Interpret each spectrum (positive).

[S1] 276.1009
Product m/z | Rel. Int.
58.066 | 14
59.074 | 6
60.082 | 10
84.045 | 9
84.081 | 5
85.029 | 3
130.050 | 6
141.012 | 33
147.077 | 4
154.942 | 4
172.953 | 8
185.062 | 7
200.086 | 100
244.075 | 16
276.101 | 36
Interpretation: Neutral losses: CH4O to 244.075. Formula candidates: C10H18N3O4S+ (89% of fragment height). Top candidate: [M+H]+ of C10H17N3O4S. Under C10H18N3O4S+: fragment formulas: 244.075 C9H14N3O3S+, 200.086 C8H14N3OS+, 141.012 C5H5N2OS+, 130.050 C5H8NO3+, 84.081 C5H10N+, 84.045 C4H6NO+, 60.082 C3H10N+, 58.066 C3H8N+. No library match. RT = 26 s

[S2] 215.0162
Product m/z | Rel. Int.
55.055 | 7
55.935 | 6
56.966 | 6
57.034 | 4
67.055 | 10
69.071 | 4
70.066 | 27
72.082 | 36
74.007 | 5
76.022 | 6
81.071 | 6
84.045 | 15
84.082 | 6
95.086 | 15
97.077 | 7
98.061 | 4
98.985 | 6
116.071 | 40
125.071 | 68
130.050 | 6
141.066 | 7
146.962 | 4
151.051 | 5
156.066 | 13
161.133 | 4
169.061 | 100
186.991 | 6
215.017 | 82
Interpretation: Formula: undetermined. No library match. RT = 32 s

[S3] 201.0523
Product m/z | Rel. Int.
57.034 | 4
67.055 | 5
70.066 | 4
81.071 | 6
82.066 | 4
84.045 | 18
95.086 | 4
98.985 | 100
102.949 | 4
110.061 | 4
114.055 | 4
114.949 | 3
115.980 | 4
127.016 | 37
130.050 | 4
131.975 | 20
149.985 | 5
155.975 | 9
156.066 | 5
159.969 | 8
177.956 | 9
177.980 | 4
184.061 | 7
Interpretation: Tentative composition C5H14O6P+. (p = 0.65). RT = 33 s.
Peak formulas, by exact mass: 57.034 = C3H5O+; 67.055 = C5H7+; 98.985 = H4O4P+; 127.016 = C2H8O4P+ loss of C3H6O2
Ranked candidates for C5H13O6P [M+H]+: 1,3-dihydroxypropan-2-yl ethyl hydrogen phosphate, CCOP(=O)(O)OC(CO)CO: 30%; 2,3-dihydroxypropyl ethyl hydrogen phosphate, CCOP(=O)(O)OCC(O)CO: 27%; something else: 43%

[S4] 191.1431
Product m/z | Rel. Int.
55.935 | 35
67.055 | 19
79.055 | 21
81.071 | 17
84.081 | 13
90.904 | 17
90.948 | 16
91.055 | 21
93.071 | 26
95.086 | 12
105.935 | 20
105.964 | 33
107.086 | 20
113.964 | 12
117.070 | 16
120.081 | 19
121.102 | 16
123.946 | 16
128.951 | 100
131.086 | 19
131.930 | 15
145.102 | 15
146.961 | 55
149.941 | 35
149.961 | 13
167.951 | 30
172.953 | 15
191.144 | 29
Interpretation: Neutral losses: C2H6O to 145.102. Fragments with one fitting formula: 145.102 C11H13+, 131.086 C10H11+, 121.102 C9H13+, 120.081 C8H10N+, 117.070 C9H9+, 107.086 C8H11+, 95.086 C7H11+, 93.071 C7H9+, 91.055 C7H7+, 81.071 C6H9+, 79.055 C6H7+, 67.055 C5H7+. Often a marker: 120.081 (phenylalanine immonium), 91.055 (benzyl or tropylium); isomers are possible. Formula: undetermined. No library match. RT = 30 s

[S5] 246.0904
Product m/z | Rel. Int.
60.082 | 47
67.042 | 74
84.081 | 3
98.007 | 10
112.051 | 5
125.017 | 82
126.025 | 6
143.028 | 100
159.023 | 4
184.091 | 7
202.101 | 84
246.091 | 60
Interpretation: Tentatively C[N+](C)(C)C(Cc1cnc(SO)[nH]1)C(=O)O or a related isomer (C9H16N3O3S, [M]+). Class: Carboxylic acids and derivatives. (p = 0.51). RT = 23 s.
Peak formulas, by exact mass: 60.082 = C3H10N+; 98.007 = C4H4NS+; 112.051 = C4H6N3O+; 125.017 = C5H5N2S+; 143.028 = C5H7N2OS+; 184.091 = C8H14N3S+ loss of CH2O3; 202.101 = C8H16N3OS+ loss of CO2; 246.091 = C9H16N3O3S+ (precursor)
Ranked candidates: C[N+](C)(C)C(C(=O)[O-])C(O)c1c[nH]c(=S)[nH]1 as [M+H]+: 27%; C[N+](C)(C)C(Cc1cnc(SO)[nH]1)C(=O)O as [M]+: 21%; something else: 52%

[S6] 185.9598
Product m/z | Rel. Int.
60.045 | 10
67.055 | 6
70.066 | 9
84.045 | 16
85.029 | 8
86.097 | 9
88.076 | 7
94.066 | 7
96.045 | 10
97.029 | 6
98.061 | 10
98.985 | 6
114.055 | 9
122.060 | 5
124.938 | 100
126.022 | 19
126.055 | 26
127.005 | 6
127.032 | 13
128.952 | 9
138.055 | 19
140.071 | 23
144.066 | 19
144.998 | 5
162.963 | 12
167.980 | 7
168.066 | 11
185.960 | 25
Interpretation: Formula: undetermined. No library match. RT = 23 s

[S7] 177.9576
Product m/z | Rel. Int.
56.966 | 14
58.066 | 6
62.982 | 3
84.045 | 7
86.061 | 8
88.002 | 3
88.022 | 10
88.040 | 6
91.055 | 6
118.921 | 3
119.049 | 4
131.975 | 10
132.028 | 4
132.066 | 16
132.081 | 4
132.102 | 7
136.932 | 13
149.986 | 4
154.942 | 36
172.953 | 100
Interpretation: Reads as inorganic or metal-containing ion. This scan alone may not settle the call. (p = 0.78). RT = 28 s

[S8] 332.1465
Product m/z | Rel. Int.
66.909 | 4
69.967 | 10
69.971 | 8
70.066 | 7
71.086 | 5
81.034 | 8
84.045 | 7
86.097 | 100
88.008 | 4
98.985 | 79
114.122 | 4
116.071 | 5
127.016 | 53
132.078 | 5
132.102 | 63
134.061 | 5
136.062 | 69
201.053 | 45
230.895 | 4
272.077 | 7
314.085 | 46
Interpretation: Fragments with one fitting formula: 132.102 C6H14NO2+, 116.071 C5H10NO2+, 86.097 C5H12N+, 84.045 C4H6NO+, 81.034 C5H5O+, 70.066 C4H8N+. Often a marker: 86.097 (leucine or isoleucine immonium); isomers are possible. Formula: undetermined. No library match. RT = 29 s

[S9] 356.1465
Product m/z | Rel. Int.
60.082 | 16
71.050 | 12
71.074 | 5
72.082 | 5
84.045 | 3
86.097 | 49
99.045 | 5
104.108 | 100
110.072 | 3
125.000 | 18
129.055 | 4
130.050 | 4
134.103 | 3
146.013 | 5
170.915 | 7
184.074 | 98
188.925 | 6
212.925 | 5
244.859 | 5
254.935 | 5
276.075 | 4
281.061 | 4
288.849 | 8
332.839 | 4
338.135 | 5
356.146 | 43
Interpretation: A weak lead: LPC 5:1;O, C13H26NO8P, [M+H]+. (p = 0.89). RT = 29 s.
Peak formulas, by exact mass: 60.082 = C3H10N+; 71.050 = C4H7O+; 72.082 = C4H10N+; 86.097 = C5H12N+; 99.045 = C5H7O2+; 104.108 = C5H14NO+; 125.000 = C2H6O4P+; 129.055 = C6H9O3+; 130.050 = C5H8NO3+; 184.074 = C5H15NO4P+; 356.146 = C13H27NO8P+ (precursor)

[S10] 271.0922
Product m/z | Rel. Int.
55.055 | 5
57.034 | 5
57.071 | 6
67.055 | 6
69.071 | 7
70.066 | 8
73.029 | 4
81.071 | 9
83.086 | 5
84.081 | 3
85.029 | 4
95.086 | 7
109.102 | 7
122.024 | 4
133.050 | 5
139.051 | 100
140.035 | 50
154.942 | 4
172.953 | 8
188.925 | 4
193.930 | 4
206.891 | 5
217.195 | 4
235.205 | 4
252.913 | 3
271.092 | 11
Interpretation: Likely formula C11H14N2O6 ([M+H]+, ion C11H15N2O6+). (p = 0.81). RT = 29 s.
Peak formulas, by exact mass: 55.055 = C4H7+; 57.034 = C3H5O+; 57.071 = C4H9+; 67.055 = C5H7+; 69.071 = C5H9+; 81.071 = C6H9+; 83.086 = C6H11+; 85.029 = C4H5O2+; 95.086 = C7H11+; 109.102 = C8H13+; 122.024 = C6H4NO2+; 133.050 = C5H9O4+; 139.051 = C6H7N2O2+; 140.035 = C6H6NO3+; 271.092 = C11H15N2O6+ (precursor)
Ranked candidates for C11H14N2O6 [M+H]+: 1 Beta-ribofuranosylpyridin-4-one 3-carboxamide, NC(=O)c1cn(C2OC(CO)C(O)C2O)ccc1=O: 13%; NC(=O)c1cccn(C2OC(CO)C(O)C2O)c1=O: 6%; something else: 81%

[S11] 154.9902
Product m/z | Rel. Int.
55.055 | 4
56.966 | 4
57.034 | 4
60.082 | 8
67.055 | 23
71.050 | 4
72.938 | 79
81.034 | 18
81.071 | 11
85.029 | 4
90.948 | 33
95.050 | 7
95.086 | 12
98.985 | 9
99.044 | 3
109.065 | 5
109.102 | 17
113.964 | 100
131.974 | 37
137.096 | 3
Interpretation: Probably not a sample metabolite as such: iron adduct ion, FeC4H7N2O+. (p = 0.94). RT = 33 s

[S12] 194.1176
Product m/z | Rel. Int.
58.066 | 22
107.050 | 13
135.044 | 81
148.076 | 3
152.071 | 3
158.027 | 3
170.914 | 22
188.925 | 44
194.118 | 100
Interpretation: Tentatively (4-carboxyphenyl)methyl-trimethylazanium, C[N+](C)(C)Cc1ccc(C(=O)O)cc1 or a related isomer (C11H16NO2, [M]+). (p = 0.51). RT = 28 s.
Peak formulas, by exact mass: 58.066 = C3H8N+; 107.050 = C7H7O+ loss of C4H9NO; 135.044 = C8H7O2+ loss of C3H9N; 194.118 = C11H16NO2+ (precursor)
Ranked candidates for C11H16NO2 [M]+: (4-carboxyphenyl)methyl-trimethylazanium, C[N+](C)(C)Cc1ccc(C(=O)O)cc1: 45%; (3-carboxyphenyl)methyl-trimethylazanium, C[N+](C)(C)Cc1cccc(C(=O)O)c1: 3%; something else: 52%

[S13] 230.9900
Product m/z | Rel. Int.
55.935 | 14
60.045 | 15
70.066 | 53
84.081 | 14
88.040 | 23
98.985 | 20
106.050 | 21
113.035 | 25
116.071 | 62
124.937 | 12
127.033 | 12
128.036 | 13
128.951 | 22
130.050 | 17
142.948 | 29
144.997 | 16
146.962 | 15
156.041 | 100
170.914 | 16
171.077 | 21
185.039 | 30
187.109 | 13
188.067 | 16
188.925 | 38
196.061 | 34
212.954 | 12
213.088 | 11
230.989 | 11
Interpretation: Formula: undetermined. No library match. RT = 25 s

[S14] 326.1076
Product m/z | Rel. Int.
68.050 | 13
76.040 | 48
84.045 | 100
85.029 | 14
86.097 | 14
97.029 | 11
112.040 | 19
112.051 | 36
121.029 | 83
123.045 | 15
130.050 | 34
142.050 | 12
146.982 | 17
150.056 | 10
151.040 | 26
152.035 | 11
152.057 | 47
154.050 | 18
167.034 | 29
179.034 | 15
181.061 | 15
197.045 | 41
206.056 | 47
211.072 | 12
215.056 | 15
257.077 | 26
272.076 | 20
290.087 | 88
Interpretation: Tentatively N-Glycolylneuraminic acid, O=C(CO)NC1C(O)CC(O)(C(=O)O)OC1C(O)C(O)CO (C11H19NO10, [M+H]+). Class: Organooxygen compounds. (p = 0.59). RT = 25 s.
Peak formulas, by exact mass: 68.050 = C4H6N+; 76.040 = C2H6NO2+; 84.045 = C4H6NO+; 85.029 = C4H5O2+; 86.097 = C5H12N+; 97.029 = C5H5O2+; 112.040 = C5H6NO2+; 121.029 = C7H5O2+; 123.045 = C7H7O2+; 130.050 = C5H8NO3+; 142.050 = C6H8NO3+; 150.056 = C8H8NO2+; 151.040 = C8H7O3+; 152.035 = C7H6NO3+; 152.057 = C4H10NO5+; 154.050 = C7H8NO3+; 167.034 = C8H7O4+; 179.034 = C9H7O4+; 197.045 = C9H9O5+; 215.056 = C9H11O6+; 272.076 = C11H14NO7+ loss of 3 H2O; 290.087 = C11H16NO8+ loss of 2 H2O
Ranked candidates for C11H19NO10 [M+H]+: N-Glycolylneuraminic acid, O=C(CO)NC1C(O)CC(O)(C(=O)O)OC1C(O)C(O)CO: 59%; O=C(CO)NC1(O)C(O)CC(C(=O)O)OC1C(O)C(O)CO: 7%; NC1C(O)CC(OC(=O)CO)(C(=O)O)OC1C(O)C(O)CO: 5%; O=C(CO)NC(C(O)CC(=O)C(=O)O)C(O)C(O)C(O)CO: 5%; O=C(CO)NC1C(O)CC(O)(C(=O)O)OC(C(O)CO)C1O: 5%; something else: 19%

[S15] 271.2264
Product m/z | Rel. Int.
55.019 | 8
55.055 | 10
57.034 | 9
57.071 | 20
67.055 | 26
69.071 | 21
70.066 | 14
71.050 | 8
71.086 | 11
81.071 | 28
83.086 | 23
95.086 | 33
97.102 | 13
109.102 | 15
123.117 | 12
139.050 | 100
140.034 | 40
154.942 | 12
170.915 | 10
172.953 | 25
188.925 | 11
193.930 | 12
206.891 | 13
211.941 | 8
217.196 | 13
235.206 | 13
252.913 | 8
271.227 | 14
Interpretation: Neutral losses: 2 H2O to 235.206, 3 H2O to 217.196. Fragments with one fitting formula: 123.117 C9H15+, 109.102 C8H13+, 97.102 C7H13+, 95.086 C7H11+, 83.086 C6H11+, 81.071 C6H9+, 71.086 C5H11+, 71.050 C4H7O+, 70.066 C4H8N+, 69.071 C5H9+, 67.055 C5H7+, 57.071 C4H9+, 57.034 C3H5O+, 55.055 C4H7+, 55.019 C3H3O+. Formula: undetermined. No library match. RT = 34 s

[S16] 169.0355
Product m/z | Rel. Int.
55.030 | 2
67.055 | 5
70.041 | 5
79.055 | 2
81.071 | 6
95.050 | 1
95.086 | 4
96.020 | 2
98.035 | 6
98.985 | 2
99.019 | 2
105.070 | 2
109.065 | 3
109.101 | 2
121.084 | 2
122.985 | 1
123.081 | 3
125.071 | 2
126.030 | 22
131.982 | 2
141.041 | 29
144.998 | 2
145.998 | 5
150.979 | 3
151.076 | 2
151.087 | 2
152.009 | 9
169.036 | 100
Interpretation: [M+H]+ of C5H4N4O3, probably Uric acid, O=c1[nH]c(=O)c2[nH]c(O)nc2[nH]1. Class: Imidazopyrimidines. (p = 0.84). RT = 34 s.
Peak formulas, by exact mass: 55.030 = C2H3N2+; 96.020 = C3H2N3O+ loss of C2H3NO2; 98.035 = C3H4N3O+ loss of C2HNO2; 99.019 = C3H3N2O2+ loss of C2H2N2O; 126.030 = C4H4N3O2+ loss of HNCO; 141.041 = C4H5N4O2+ loss of CO; 169.036 = C5H5N4O3+ (precursor)
Ranked candidates for C5H4N4O3 [M+H]+: Uric acid, O=c1[nH]c(=O)c2[nH]c(O)nc2[nH]1: 84%; 2,4-dihydro-1H-pyrazolo[4,3-d]pyrimidine-3,5,7-trione, O=c1[nH]c(=O)c2[nH][nH]c(=O)c2[nH]1: 4%; something else: 12%

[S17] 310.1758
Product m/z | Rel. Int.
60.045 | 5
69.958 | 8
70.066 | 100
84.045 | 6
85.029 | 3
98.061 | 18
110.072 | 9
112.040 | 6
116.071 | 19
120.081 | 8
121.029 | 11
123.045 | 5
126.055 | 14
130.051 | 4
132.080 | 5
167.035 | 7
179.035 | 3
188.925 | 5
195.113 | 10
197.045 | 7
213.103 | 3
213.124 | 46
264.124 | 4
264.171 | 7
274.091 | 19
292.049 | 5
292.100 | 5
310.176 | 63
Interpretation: [M+H]+ of C15H23N3O4; probably Pro-Pro-Pro, O=C(O)C1CCCN1C(=O)C1CCCN1C(=O)C1CCCN1 or a near isomer. (p = 0.72). RT = 32 s.
Peak formulas, by exact mass: 60.045 = C2H6NO+; 70.066 = C4H8N+; 84.045 = C4H6NO+; 98.061 = C5H8NO+; 110.072 = C5H8N3+; 112.040 = C5H6NO2+; 116.071 = C5H10NO2+; 120.081 = C8H10N+; 121.029 = C7H5O2+; 123.045 = C7H7O2+; 126.055 = C6H8NO2+; 130.051 = C5H8NO3+; 132.080 = C9H10N+; 167.035 = C8H7O4+; 195.113 = C10H15N2O2+; 213.124 = C10H17N2O3+ loss of C5H7NO; 264.171 = C14H22N3O2+ loss of CH2O2; 310.176 = C15H24N3O4+ (precursor)
Ranked candidates for C15H23N3O4 [M+H]+: Pro-Pro-Pro, O=C(O)C1CCCN1C(=O)C1CCCN1C(=O)C1CCCN1: 72%; something else: 28%

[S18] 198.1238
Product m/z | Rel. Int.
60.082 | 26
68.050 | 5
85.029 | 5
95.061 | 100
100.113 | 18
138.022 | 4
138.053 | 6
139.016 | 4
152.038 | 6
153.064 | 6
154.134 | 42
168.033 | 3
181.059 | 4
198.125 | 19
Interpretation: Tentatively Hercynine, C[N+](C)(C)C(Cc1cnc[nH]1)C(=O)[O-] (C9H15N3O2, [M+H]+). Class: Carboxylic acids and derivatives. (p = 0.68). RT = 24 s.
Peak formulas, by exact mass: 60.082 = C3H10N+; 68.050 = C4H6N+; 85.029 = C4H5O2+; 95.061 = C5H7N2+; 100.113 = C6H14N+ loss of C3H2N2O2; 154.134 = C8H16N3+ loss of CO2; 198.125 = C9H16N3O2+ (precursor)
Ranked candidates for C9H15N3O2 [M+H]+: Hercynine, C[N+](C)(C)C(Cc1cnc[nH]1)C(=O)[O-]: 68%; something else: 32%

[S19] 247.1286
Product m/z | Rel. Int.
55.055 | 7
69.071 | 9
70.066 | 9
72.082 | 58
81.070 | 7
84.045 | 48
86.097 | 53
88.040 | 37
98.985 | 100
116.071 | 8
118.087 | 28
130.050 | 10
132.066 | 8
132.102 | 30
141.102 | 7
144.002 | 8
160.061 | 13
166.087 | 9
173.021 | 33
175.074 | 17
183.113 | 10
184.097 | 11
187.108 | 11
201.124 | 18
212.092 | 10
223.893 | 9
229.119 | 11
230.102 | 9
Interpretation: Neutral losses: H2O to 229.119, CH2O2 to 201.124, C2H4O2 to 187.108, C5H7NO3 to 118.087. Fragments with one fitting formula: 132.066 C5H10NO3+, 130.050 C5H8NO3+, 118.087 C5H12NO2+, 116.071 C5H10NO2+, 88.040 C3H6NO2+, 86.097 C5H12N+, 84.045 C4H6NO+, 81.070 C6H9+, 72.082 C4H10N+, 70.066 C4H8N+, 69.071 C5H9+, 55.055 C4H7+. Often a marker: 86.097 (leucine or isoleucine immonium), 84.045 (glutamate or glutamine fragment); isomers are possible. Formula: undetermined. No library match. RT = 33 s

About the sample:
Organism: Mus musculus
Mass spectrometer: Q Exactive Plus
Latitude and longitude as deposited: 35.19 N, 97.44 W
Health: influenza
Method: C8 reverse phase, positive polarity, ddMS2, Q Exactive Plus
Material: lung tissue
Extract: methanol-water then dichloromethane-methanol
Treatment: influenza A virus infection
Project: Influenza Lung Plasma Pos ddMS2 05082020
